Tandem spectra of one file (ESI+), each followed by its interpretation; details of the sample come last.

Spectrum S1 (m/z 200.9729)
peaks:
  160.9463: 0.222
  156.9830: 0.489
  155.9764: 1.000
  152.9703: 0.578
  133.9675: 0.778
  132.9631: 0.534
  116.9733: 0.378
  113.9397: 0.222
Reads as inorganic or metal-containing ion. A better scan would help confirm this. Confidence 0.73. Elutes at 10.2 min.

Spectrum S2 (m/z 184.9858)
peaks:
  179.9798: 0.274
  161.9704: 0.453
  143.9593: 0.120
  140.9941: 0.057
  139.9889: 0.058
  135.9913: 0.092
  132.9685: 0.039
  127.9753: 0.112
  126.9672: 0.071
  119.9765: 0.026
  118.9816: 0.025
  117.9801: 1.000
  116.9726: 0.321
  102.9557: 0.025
Reads as inorganic or metal-containing ion. Confidence 0.80. Elutes at 10.3 min.

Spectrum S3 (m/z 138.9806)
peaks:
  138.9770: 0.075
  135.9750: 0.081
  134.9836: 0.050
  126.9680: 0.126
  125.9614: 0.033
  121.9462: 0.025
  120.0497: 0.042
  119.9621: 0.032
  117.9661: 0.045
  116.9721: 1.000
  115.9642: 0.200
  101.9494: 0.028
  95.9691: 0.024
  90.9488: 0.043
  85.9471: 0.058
Reads as inorganic or metal-containing ion. Confidence 0.80. Elutes at 10.3 min.

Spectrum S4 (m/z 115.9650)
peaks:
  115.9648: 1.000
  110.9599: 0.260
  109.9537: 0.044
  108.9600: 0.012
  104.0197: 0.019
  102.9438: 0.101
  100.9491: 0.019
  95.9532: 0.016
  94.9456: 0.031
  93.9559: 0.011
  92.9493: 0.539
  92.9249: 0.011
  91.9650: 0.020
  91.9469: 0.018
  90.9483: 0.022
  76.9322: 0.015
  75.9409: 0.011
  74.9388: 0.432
Reads as inorganic or metal-containing ion. Confidence 0.80. Elutes at 10.3 min.

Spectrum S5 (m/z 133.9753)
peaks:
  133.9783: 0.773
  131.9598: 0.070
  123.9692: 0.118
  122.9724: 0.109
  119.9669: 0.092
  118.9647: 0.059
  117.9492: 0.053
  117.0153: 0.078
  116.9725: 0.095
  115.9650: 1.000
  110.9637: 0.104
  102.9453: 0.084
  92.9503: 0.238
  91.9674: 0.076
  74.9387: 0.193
Reads as inorganic or metal-containing ion. Confidence 0.80. Elutes at 10.3 min.

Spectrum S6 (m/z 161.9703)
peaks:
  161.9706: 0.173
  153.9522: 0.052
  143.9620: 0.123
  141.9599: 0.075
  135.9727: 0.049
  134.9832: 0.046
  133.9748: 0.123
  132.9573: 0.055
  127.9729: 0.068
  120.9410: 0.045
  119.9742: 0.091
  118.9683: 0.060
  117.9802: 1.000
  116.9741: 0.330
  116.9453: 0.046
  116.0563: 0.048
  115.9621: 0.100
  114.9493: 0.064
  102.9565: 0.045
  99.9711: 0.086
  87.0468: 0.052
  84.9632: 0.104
Reads as inorganic or metal-containing ion. Confidence 0.80. Elutes at 10.3 min.

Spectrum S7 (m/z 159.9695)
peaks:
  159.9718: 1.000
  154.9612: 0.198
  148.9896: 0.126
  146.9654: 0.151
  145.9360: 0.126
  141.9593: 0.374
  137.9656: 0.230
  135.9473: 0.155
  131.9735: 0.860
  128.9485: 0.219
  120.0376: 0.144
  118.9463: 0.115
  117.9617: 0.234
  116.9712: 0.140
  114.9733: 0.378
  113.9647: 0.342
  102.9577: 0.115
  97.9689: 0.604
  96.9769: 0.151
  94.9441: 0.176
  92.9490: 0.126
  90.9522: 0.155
Ion formula probably C4H2NO4S+. A better scan would help confirm this. Elutes at 10.3 min.

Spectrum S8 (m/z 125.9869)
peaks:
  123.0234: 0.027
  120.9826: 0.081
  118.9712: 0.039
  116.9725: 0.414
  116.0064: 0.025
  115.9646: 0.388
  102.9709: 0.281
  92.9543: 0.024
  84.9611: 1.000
Reads as inorganic or metal-containing ion. Confidence 0.80. Elutes at 10.3 min.

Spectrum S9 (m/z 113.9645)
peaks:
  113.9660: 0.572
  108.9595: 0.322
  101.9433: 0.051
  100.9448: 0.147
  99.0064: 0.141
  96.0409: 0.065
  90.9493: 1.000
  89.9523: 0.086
Probably not a sample metabolite as such: iron adduct ion, FeC2H4NO+. Confidence 0.96. Elutes at 10.4 min.

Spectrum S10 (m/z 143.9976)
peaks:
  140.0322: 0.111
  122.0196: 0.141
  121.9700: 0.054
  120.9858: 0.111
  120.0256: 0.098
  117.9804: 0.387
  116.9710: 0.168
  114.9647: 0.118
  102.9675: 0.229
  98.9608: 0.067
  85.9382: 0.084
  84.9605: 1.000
Reads as inorganic or metal-containing ion. Confidence 0.80. Elutes at 10.4 min.

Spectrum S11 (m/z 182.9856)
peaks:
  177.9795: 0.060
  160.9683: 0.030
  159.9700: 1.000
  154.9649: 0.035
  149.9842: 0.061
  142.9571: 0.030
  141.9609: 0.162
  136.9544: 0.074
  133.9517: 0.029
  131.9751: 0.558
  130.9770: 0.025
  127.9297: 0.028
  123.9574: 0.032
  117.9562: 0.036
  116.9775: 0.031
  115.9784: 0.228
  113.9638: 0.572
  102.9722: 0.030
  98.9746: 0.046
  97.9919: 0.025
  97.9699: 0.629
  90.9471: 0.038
Reads as inorganic or metal-containing ion. Confidence 0.80. Elutes at 10.4 min.

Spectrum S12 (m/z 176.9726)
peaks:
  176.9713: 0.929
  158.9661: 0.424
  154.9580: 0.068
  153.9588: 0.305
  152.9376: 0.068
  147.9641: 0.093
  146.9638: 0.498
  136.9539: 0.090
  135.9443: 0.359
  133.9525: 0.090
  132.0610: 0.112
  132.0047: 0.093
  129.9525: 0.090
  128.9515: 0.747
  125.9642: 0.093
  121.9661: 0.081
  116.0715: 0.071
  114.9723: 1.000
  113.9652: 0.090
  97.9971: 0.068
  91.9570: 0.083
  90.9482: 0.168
Reads as inorganic or metal-containing ion. Confidence 0.80. Elutes at 10.4 min.

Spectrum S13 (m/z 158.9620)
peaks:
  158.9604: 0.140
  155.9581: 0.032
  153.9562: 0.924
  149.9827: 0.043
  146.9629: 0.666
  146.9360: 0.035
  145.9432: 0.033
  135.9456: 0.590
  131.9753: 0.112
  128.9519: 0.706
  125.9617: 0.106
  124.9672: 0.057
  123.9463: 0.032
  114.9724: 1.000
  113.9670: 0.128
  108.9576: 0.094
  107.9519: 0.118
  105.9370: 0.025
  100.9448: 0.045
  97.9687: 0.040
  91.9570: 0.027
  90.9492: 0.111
Reads as inorganic or metal-containing ion. Confidence 0.80. Elutes at 10.4 min.

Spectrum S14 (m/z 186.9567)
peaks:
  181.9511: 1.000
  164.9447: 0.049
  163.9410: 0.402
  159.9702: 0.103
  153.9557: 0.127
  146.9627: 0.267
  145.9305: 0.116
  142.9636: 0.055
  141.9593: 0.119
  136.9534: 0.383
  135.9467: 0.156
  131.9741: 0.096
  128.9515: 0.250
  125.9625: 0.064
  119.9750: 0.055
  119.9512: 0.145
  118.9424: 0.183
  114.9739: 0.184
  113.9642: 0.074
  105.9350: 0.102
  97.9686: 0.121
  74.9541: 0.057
Reads as inorganic or metal-containing ion. Confidence 0.80. Elutes at 10.5 min.

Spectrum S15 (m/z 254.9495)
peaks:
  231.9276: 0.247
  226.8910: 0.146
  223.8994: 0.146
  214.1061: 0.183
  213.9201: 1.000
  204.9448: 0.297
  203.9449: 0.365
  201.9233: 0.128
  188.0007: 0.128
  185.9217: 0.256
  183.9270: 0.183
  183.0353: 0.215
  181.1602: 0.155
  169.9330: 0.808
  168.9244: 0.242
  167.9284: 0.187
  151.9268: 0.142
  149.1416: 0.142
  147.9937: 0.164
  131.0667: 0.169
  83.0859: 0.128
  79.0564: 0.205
Ion formula probably C7H6Cl3N2O2+. A better scan would help confirm this. Much of the strong signal is not assigned to this ion. Elutes at 10.5 min.

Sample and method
Sample origin: Homo sapiens
Mass spectrometer: maXis
Study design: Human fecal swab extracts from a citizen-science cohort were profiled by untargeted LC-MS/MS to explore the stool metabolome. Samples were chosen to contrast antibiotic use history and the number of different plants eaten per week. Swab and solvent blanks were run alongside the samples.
Material: feces (swab extract)
Extract: 90% ethanol
Project: AMG 500 09202016
